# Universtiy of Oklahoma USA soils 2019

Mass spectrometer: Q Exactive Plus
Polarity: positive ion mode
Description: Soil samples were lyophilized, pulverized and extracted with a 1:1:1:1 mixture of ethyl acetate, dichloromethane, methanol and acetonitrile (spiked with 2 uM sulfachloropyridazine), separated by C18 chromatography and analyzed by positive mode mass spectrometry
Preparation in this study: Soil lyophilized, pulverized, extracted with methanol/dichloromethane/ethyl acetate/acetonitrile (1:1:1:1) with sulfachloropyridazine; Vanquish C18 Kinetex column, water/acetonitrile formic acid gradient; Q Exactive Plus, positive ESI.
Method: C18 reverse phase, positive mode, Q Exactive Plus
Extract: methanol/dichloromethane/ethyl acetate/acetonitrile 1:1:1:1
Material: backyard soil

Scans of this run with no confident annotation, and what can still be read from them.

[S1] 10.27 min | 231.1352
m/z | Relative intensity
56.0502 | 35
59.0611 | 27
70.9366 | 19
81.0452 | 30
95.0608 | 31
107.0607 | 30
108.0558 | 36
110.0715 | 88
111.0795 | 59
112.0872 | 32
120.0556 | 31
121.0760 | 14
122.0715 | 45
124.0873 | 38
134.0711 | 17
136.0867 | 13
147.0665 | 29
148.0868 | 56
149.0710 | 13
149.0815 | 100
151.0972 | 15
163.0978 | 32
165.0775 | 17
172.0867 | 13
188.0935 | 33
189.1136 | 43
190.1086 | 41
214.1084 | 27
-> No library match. Tentative formulas, best first: C11H15N6+, score 0.69. Precursor loses NH3 to 214.1084. Fragments with one fitting formula: 148.0868 C8H10N3+, 95.0608 C5H7N2+, 81.0452 C4H5N2+, 59.0611 C2H7N2+, 56.0502 C3H6N+.

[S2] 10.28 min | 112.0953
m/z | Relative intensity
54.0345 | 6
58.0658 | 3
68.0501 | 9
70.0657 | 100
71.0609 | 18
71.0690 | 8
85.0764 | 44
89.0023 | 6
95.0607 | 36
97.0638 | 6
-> Best ion formula, uncertain: C6H11N2+. What was isolated is the M+1 isotope of that ion. Estimated probability 0.89.

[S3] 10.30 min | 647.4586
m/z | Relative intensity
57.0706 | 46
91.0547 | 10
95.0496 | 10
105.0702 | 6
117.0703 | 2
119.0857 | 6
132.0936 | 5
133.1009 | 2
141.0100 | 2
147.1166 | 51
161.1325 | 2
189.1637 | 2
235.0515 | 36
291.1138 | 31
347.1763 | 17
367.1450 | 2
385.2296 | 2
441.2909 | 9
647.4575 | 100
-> Fragment formulas: 235.0515 C12H12O3P+, 147.1166 C11H15+, 57.0706 C4H9+. [M+H]+ of C42H63O3P; best candidate, uncertain: Irgafos 168, CC(C)(C)c1ccc(OP(Oc2ccc(C(C)(C)C)cc2C(C)(C)C)Oc2ccc(C(C)(C)C)cc2C(C)(C)C)c(C(C)(C)C)c1. Likely class: Benzene and substituted derivatives. Estimated probability 0.51.
Structure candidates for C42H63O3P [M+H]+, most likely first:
51% Irgafos 168, CC(C)(C)c1ccc(OP(Oc2ccc(C(C)(C)C)cc2C(C)(C)C)Oc2ccc(C(C)(C)C)cc2C(C)(C)C)c(C(C)(C)C)c1
7% tris(3,5-ditert-butylphenyl) phosphite, CC(C)(C)c1cc(OP(Oc2cc(C(C)(C)C)cc(C(C)(C)C)c2)Oc2cc(C(C)(C)C)cc(C(C)(C)C)c2)cc(C(C)(C)C)c1
42% something else

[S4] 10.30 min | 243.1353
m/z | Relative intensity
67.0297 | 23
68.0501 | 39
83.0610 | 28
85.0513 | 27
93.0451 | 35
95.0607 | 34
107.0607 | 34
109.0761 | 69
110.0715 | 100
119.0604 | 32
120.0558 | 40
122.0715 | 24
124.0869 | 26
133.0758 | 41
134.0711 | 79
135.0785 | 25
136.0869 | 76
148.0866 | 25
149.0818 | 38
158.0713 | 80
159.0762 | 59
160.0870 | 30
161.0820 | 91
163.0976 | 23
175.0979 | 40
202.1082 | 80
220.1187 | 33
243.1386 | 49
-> Best ion formula, uncertain: C11H19N2O4+. The call may need more than this one scan. Estimated probability 0.59.

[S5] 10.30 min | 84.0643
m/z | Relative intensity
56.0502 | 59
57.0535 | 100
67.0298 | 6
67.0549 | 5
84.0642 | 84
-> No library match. No formula scored well. Precursor loses HCN to 57.0535.

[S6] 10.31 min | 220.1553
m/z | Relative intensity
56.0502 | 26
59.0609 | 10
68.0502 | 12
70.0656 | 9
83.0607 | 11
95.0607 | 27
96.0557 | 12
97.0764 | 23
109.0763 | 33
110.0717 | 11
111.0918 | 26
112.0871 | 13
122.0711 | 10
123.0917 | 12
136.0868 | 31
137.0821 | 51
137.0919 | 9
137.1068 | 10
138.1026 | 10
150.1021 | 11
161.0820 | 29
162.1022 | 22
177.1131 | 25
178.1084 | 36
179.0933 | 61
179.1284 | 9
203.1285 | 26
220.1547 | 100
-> Fragments: 178.1084 C8H12N5+, 137.0821 C6H9N4+. Best ion formula, uncertain: C11H18N5+. Estimated probability 0.52.

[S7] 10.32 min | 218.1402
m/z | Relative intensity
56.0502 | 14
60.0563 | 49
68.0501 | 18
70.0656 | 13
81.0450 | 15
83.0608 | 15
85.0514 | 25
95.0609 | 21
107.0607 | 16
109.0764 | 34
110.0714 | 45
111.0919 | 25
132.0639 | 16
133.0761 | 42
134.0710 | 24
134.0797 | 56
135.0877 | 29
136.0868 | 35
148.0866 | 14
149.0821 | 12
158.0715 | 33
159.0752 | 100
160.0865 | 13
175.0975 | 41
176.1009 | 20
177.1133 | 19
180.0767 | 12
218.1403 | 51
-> Likely formula C11H15N5 ([M+H]+, ion C11H16N5+). This scan alone may not settle the call. Estimated probability 0.75.

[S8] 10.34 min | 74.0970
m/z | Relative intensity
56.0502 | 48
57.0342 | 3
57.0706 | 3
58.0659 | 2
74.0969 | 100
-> Main product ions: 58.0659 C3H8N+, 57.0706 C4H9+. Best ion formula, uncertain: C4H12N+.

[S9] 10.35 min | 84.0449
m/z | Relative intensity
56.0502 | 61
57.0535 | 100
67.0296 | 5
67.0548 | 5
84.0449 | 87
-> Best ion formula, uncertain: C4H6NO+. The call may need more than this one scan.

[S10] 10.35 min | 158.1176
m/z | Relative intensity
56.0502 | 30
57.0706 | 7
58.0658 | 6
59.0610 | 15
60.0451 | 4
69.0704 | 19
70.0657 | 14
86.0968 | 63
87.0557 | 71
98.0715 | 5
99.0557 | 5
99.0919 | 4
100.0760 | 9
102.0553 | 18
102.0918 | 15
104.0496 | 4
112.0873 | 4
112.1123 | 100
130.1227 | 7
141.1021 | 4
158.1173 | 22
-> Likely formula C8H15NO2 ([M+H]+, ion C8H16NO2+). Estimated probability 0.85.
Structure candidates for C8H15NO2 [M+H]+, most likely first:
13% 2-(ethenylamino)-4-methylpentanoic acid, C=CNC(CC(C)C)C(=O)O
4% 2-methyl-4-(2-methylpropyl)-1,3-oxazolidin-5-one, CC(C)CC1NC(C)OC1=O
83% something else

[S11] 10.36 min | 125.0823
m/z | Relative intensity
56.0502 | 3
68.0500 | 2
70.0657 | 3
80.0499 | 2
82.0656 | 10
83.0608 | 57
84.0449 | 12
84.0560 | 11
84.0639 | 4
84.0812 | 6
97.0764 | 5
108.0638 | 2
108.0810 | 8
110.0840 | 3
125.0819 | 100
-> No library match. Tentative formulas, best first: C5H9N4+, score 0.54. Top candidate: [M+H]+ of C5H8N4. If C5H9N4+: peaks explained: 84.0560 C3H6N3+, 83.0608 C4H7N2+.

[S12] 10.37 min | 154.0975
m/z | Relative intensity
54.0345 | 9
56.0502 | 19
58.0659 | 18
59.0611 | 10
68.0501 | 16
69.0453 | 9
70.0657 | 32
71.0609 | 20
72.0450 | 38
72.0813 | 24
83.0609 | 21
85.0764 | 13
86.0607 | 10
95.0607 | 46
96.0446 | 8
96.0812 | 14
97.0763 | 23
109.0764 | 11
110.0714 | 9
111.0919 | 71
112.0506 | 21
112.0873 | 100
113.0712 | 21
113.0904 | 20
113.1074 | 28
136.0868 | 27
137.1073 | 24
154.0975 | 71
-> Likely formula C7H11N3O ([M+H]+, ion C7H12N3O+). Estimated probability 0.88.
Structure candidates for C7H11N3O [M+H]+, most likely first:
37% N-Acetylhistamine, CC(=O)NCCc1c[nH]cn1
63% something else

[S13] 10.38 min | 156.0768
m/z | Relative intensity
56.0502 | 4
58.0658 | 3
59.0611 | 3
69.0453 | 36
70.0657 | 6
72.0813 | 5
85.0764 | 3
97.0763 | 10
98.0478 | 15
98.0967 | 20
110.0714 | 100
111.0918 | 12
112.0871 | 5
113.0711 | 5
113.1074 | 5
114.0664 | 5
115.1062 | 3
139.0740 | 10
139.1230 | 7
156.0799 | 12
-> Main product ions: 114.0664 C4H8N3O+, 112.0871 C5H10N3+, 110.0714 C5H8N3+, 97.0763 C5H9N2+, 70.0657 C4H8N+, 69.0453 C3H5N2+. Likely formula C6H9N3O2 ([M+H]+, ion C6H10N3O2+). Estimated probability 0.86.
Structure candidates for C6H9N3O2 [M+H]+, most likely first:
13% histidine, NC(Cc1c[nH]cn1)C(=O)O
7% 3-(1-Pyrazolyl)-alanine, NC(Cn1cccn1)C(=O)O
7% 2-(pyrazol-1-ylamino)propanoic acid, CC(Nn1cccn1)C(=O)O
73% something else

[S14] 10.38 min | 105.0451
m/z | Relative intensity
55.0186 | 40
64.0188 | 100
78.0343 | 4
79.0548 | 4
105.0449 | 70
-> Best ion formula, uncertain: C6H5N2+. This scan alone may not settle the call. Estimated probability 0.89.

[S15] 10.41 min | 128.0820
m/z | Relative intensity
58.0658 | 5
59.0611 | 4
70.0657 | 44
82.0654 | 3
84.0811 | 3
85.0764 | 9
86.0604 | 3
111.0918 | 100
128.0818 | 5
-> Peaks explained: 85.0764 C4H9N2+, 70.0657 C4H8N+. Best ion formula, uncertain: C5H10N3O+. Some main peaks are unassigned, so the spectrum may be mixed.

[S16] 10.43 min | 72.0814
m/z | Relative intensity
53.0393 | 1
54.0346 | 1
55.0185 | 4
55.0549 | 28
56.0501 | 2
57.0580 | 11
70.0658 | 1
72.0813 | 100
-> Fragment formulas: 56.0501 C3H6N+, 55.0549 C4H7+. Likely formula C4H9N ([M+H]+, ion C4H10N+). Estimated probability 0.90.
Structure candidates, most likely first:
42% Pyrrolidine, C1CCNC1 as [M+H]+
5% 1-amino-2-methylpropan-2-ol, CC(C)(O)CN as [M+H-H2O]+
53% something else

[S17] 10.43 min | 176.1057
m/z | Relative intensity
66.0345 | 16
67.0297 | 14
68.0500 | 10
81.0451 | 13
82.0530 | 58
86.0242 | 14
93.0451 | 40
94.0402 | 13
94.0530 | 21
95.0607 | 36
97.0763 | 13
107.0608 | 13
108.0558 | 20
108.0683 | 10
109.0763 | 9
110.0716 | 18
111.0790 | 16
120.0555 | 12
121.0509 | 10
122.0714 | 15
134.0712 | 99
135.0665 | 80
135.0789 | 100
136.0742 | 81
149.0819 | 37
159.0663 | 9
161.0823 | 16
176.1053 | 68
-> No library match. No formula scored well. Fragments with one fitting formula: 134.0712 C7H8N3+, 120.0555 C6H6N3+, 109.0763 C6H9N2+, 68.0500 C4H6N+, 66.0345 C4H4N+.

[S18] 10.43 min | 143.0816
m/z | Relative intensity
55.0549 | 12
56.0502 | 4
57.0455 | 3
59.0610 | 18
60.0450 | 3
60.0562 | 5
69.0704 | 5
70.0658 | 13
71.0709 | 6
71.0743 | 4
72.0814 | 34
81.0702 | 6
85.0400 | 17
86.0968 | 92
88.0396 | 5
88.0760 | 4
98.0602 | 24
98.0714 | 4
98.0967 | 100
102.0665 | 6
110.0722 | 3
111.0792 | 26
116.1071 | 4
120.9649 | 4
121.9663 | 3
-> Ion formula C6H11N2O2+; adduct and structure open. Some main peaks are unassigned, so the spectrum may be mixed.

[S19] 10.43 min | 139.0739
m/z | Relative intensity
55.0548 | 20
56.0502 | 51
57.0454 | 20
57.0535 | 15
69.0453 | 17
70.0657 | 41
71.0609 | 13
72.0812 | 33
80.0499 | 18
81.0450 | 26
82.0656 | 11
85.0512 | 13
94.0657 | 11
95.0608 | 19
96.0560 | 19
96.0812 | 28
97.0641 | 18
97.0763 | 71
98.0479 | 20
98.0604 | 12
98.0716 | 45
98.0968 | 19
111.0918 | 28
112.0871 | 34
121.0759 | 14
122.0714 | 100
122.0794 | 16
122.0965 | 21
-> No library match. No formula scored well. Precursor loses C2H2O to 97.0641. Fragments with one fitting formula: 97.0763 C5H9N2+, 81.0450 C4H5N2+, 72.0812 C4H10N+, 70.0657 C4H8N+, 55.0548 C4H7+. Commonly read as 70.0657 (proline immonium), though other structures fit.
